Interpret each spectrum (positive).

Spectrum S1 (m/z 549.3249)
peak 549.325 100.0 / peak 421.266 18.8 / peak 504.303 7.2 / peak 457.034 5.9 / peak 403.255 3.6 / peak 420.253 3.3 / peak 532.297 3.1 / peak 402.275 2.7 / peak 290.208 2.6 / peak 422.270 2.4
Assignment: Precursor loses NH3 to 532.297, CH3NO to 504.303. It comes off at 248 s.

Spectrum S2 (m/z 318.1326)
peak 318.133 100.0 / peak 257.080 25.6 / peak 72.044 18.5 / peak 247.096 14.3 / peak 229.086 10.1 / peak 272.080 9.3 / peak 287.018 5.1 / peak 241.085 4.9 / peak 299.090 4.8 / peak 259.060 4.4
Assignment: Precursor loses C3H9N to 259.060. Candidate ion formulas, none certain: C17H20NO5+ 0.86. If right, neutral C17H19NO5, [M+H]+. Assuming C17H20NO5+: fragment formulas: 259.060 C14H11O5+, 257.080 C15H13O4+, 247.096 C14H15O4+, 241.085 C15H13O3+, 229.086 C14H13O3+, 72.044 C3H6NO+. It comes off at 243 s.

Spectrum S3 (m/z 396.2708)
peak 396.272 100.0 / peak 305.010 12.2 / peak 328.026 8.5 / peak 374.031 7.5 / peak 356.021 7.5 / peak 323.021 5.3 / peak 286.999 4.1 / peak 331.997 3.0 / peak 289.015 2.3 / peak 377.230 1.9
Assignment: The ion is C20H39NNaO5+. This ion alone may not settle the call. It comes off at 247 s.

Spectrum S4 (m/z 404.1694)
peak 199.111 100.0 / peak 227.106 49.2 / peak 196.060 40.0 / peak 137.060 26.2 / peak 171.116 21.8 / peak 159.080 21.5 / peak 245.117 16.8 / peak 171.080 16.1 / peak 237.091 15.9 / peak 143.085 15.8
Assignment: Ion C21H26NO7+, likely [M+H]+ of C21H25NO7; structure open. Estimated probability 0.82. It comes off at 248 s.
Peak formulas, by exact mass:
  137.060 = C8H9O2+
  143.085 = C11H11+
  159.080 = C11H11O+
  171.080 = C12H11O+
  171.116 = C13H15+
  196.060 = C9H10NO4+
  199.111 = C14H15O+
  227.106 = C15H15O2+ (C6H11NO5 lost)
  237.091 = C16H13O2+ (C5H13NO5 lost)
  245.117 = C15H17O3+ (C6H9NO4 lost)

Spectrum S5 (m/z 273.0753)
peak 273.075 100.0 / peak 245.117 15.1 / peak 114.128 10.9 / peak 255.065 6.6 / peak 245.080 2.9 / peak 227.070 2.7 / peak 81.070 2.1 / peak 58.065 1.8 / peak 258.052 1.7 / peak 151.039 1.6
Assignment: The ion is C15H13O5+. It comes off at 248 s.

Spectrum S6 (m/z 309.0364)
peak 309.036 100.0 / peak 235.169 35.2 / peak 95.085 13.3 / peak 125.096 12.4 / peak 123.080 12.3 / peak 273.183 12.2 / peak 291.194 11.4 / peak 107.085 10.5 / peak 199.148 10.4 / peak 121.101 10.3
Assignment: Low-mass fragments fit 125.096 C8H13O+, 123.080 C8H11O+, 107.085 C8H11+, 95.085 C7H11+. It comes off at 246 s.

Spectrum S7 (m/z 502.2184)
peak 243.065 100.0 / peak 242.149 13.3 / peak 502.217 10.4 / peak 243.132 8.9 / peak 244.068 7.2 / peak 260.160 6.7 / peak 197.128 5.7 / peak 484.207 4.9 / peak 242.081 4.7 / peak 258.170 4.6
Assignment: Candidate ion formulas, none certain: C25H32N3O8+ 0.15. It comes off at 247 s.

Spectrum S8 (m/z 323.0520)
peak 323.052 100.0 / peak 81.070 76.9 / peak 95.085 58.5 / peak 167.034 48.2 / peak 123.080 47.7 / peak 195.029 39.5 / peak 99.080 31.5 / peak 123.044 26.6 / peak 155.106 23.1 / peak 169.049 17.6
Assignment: Best ion formula, uncertain: C16H12NaO6+. A better scan would help confirm this. It comes off at 248 s.

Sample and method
Species: Alternaria
Acquired on: Q Exactive
Study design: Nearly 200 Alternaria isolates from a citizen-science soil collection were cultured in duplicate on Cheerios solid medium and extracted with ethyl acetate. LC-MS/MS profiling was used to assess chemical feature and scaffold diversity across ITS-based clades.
Time: 3 weeks
Material: fungal culture extract
Method: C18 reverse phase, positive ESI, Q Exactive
Extract: ethyl acetate
Title: Chemical and Genetic Fungal Diversity
Tags: LCMS, ALTERNARIA
